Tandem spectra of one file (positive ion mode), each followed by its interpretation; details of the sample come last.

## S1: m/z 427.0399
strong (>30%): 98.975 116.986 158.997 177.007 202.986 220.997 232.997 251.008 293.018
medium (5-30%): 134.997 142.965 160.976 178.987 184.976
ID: Losses from the precursor: C6H8O6 to 251.008. Formula candidates: C10H21O14P2+ (94% of fragment height); C11H15N4O12S+ (100% of fragment height). If right, neutral C10H20O14P2, [M+H]+. If C10H21O14P2+: main product ions: 293.018 C6H15O9P2+, 251.008 C4H13O8P2+, 232.997 C4H11O7P2+, 220.997 C3H11O7P2+, 202.986 C3H9O6P2+, 184.976 C3H7O5P2+, 178.987 CH9O6P2+, 177.007 C2H11O5P2+, 160.976 CH7O5P2+, 158.997 C2H9O4P2+, 142.965 CH5O4P2+, 116.986 H7O3P2+. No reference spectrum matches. Eluted at 174 s.

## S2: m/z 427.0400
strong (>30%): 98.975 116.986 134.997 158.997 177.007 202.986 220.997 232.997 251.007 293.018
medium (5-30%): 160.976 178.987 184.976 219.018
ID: Losses from the precursor: C6H8O6 to 251.007. No confident formula. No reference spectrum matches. Eluted at 183 s.

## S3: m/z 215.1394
strong (>30%): 72.081 [C4H10N+] 116.071 [C5H10NO2+ loss of C5H9NO]
medium (5-30%): 70.065 [C4H8N+] 215.139 [C10H19N2O3+ (precursor)]
ID: Likely Valylproline, CC(C)C(N)C(=O)N1CCCC1C(=O)O or a close isomer (C10H18N2O3, [M+H]+). Class: Carboxylic acids and derivatives. Eluted at 175 s.
Ranked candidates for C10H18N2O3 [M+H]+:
  Valylproline, CC(C)C(N)C(=O)N1CCCC1C(=O)O: 77%
  other: 23%

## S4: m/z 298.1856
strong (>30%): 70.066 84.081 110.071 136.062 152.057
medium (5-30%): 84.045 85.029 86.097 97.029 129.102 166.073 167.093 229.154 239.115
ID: Low-mass fragments fit 136.062 C5H6N5+, 129.102 C6H13N2O+, 97.029 C5H5O2+, 86.097 C5H12N+, 85.029 C4H5O2+, 84.081 C5H10N+, 84.045 C4H6NO+, 70.066 C4H8N+. No confident formula. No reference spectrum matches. Eluted at 167 s.

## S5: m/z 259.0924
strong (>30%): 84.045 [C4H6NO+] 100.022 130.050 [C5H8NO3+] 146.027
medium (5-30%): 70.065 [C4H8N+] 74.024 [C2H4NO2+] 84.081 [C5H10N+] 86.097 [C5H12N+] 127.039 [C6H7O3+] 130.086 [C6H12NO2+] 142.123 156.139 196.098 213.070
ID: Ion formula C10H15N2O6+; adduct and structure open. This scan alone may not settle the call. Eluted at 177 s.

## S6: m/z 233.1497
strong (>30%): 74.060 [C3H8NO+]
medium (5-30%): 84.045 [C4H6NO+] 86.097 [C5H12N+] 132.102 [C6H14NO2+] 187.144 [C9H19N2O2+ loss of CH2O2] 233.150 [C10H21N2O4+ (precursor)]
weak (<5%): 101.071 [C4H9N2O+] 116.986 130.050 [C5H8NO3+] 134.997 215.139 [C10H19N2O3+ loss of H2O]
ID: C10H21N2O4+; most likely C10H20N2O4 as [M+H]+. No structure assigned. Class: Carboxylic acids and derivatives. Eluted at 185 s.
Ranked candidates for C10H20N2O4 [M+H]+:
  Threonylleucine, CC(C)CC(NC(=O)C(N)C(C)O)C(=O)O: 30%
  Thr-Ile, CCC(C)C(NC(=O)C(N)C(C)O)C(=O)O: 10%
  other: 60%

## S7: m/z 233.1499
strong (>30%): 74.060 [C3H8NO+]
medium (5-30%): 86.097 [C5H12N+] 132.102 [C6H14NO2+] 187.144 [C9H19N2O2+ loss of CH2O2] 233.150 [C10H21N2O4+ (precursor)]
weak (<5%): 215.139 [C10H19N2O3+ loss of H2O]
ID: C10H21N2O4+; most likely C10H20N2O4 as [M+H]+. No structure assigned. Class: Carboxylic acids and derivatives. Eluted at 202 s.
Ranked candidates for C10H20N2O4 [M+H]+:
  Threonylleucine, CC(C)CC(NC(=O)C(N)C(C)O)C(=O)O: 30%
  Thr-Ile, CCC(C)C(NC(=O)C(N)C(C)O)C(=O)O: 10%
  other: 60%

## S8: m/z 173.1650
strong (>30%): 72.081 [C4H10N+] 128.071 156.139 [C9H18NO+ loss of NH3]
medium (5-30%): 82.065 [C5H8N+ loss of C4H13NO] 85.065 [C5H9O+ loss of C4H12N2] 86.097 [C5H12N+ loss of C4H9NO] 114.091 [C6H12NO+ loss of C3H9N] 173.165 [C9H21N2O+ (precursor)]
weak (<5%): 87.055 [C3H7N2O+ loss of C6H14] 128.107 [C7H14NO+ loss of C2H7N]
ID: C9H21N2O+; most likely C9H20N2O as [M+H]+. No structure assigned. Eluted at 178 s.

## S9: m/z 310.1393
strong (>30%): 83.061 [C4H7N2+] 84.045 [C4H6NO+] 136.076 [C8H10NO+] 165.055 [C9H9O3+] 182.081 [C9H12NO3+] 247.108 [C13H15N2O3+ loss of CH5NO2] 292.129 [C14H18N3O4+ loss of H2O] 293.113 [C14H17N2O5+ loss of NH3]
medium (5-30%): 70.065 [C4H8N+] 101.071 [C4H9N2O+] 123.044 [C7H7O2+] 199.084 [C9H13NO4+•] 202.086 [C12H12NO2+] 246.124 [C13H16N3O2+ loss of CH2O2 + H2O]
ID: Likely Gln-Tyr, NC(=O)CCC(N)C(=O)NC(Cc1ccc(O)cc1)C(=O)O or a close isomer (C14H19N3O5, [M+H]+). Eluted at 177 s.
Ranked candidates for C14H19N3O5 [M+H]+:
  Gln-Tyr, NC(=O)CCC(N)C(=O)NC(Cc1ccc(O)cc1)C(=O)O: 70%
  other: 30%

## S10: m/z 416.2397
strong (>30%): 95.060 [C5H7N2+] 112.087 [C5H10N3+] 254.186 [C13H24N3O2+]
medium (5-30%): 129.102 [C6H13N2O+] 236.176 [C13H22N3O+] 416.238 [C19H34N3O7+ (precursor)]
weak (<5%): 84.081 [C5H10N+]
ID: C19H34N3O7+; most likely C19H33N3O7 as [M+H]+. No structure assigned. Eluted at 186 s.

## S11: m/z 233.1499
strong (>30%): 74.060 [C3H8NO+]
medium (5-30%): 86.097 [C5H12N+] 132.102 [C6H14NO2+] 187.144 [C9H19N2O2+ loss of CH2O2] 215.139 [C10H19N2O3+ loss of H2O] 233.150 [C10H21N2O4+ (precursor)]
weak (<5%): 84.045 [C4H6NO+]
ID: C10H21N2O4+; most likely C10H20N2O4 as [M+H]+. No structure assigned. Class: Carboxylic acids and derivatives. Eluted at 193 s.
Ranked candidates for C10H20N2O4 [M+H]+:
  Threonylleucine, CC(C)CC(NC(=O)C(N)C(C)O)C(=O)O: 30%
  Thr-Ile, CCC(C)C(NC(=O)C(N)C(C)O)C(=O)O: 10%
  other: 60%

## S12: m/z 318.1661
strong (>30%): 86.097 [C5H12N+] 143.118 [C7H15N2O+] 148.061 [C5H10NO4+]
medium (5-30%): 72.081 [C4H10N+] 75.056 [C2H7N2O+] 84.045 [C4H6NO+] 102.055 [C4H8NO2+] 130.050 [C5H8NO3+] 171.113 [C8H15N2O2+] 185.165 [C10H21N2O+] 197.129 [C10H17N2O2+] 213.160 [C11H21N2O2+]
ID: [M+H]+ of C13H23N3O6; a weak lead is Leu-Gly-Glu, CC(C)CC(N)C(=O)NCC(=O)NC(CCC(=O)O)C(=O)O or something close to it. Class: Polypeptides. Eluted at 206 s.

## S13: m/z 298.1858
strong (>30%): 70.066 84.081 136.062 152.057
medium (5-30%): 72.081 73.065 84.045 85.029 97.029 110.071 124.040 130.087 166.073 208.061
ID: Ion formula probably C12H28NO7+. This spectrum alone may not be enough to confirm it. Eluted at 176 s.

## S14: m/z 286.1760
strong (>30%): 70.066 [C4H8N+] 215.140 [C10H19N2O3+ loss of C3H5NO]
medium (5-30%): 72.081 [C4H10N+] 116.071 [C5H10NO2+] 141.102 [C7H13N2O+] 169.097 [C8H13N2O2+] 169.134 [C9H17N2O+] 286.176 [C13H24N3O4+ (precursor)]
ID: [M+H]+ of C13H23N3O4; a weak lead is Ala-Pro-Val, CC(N)C(=O)N1CCCC1C(=O)NC(C(=O)O)C(C)C or something close to it. Class: Carboxylic acids and derivatives. Eluted at 207 s.
Ranked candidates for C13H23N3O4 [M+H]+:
  Ala-Pro-Val, CC(N)C(=O)N1CCCC1C(=O)NC(C(=O)O)C(C)C: 66%
  other: 34%

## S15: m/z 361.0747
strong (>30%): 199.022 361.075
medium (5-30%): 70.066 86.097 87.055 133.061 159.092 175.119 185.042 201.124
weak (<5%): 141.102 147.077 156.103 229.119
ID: Losses from the precursor: C6H10O5 to 199.022, C6H8O6 to 185.042. Low-mass fragments fit 159.092 C10H11N2+, 156.103 C8H14NO2+, 147.077 C5H11N2O3+, 141.102 C7H13N2O+, 87.055 C3H7N2O+, 86.097 C5H12N+, 70.066 C4H8N+. No confident formula. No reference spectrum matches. Eluted at 174 s.

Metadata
Organism: Solanum lycopersicum
MS platform: Q Exactive
Study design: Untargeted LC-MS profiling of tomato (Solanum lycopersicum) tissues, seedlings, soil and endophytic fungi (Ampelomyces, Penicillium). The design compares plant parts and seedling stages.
Sample metadata: method: Scherzo column, positive ESI, Q Exactive; extract: methanol-water (1:1); material: Locular Tissue
Study: Tomato Endophyte Positive Mode
Tags: Tomato, Endophyte
MassIVE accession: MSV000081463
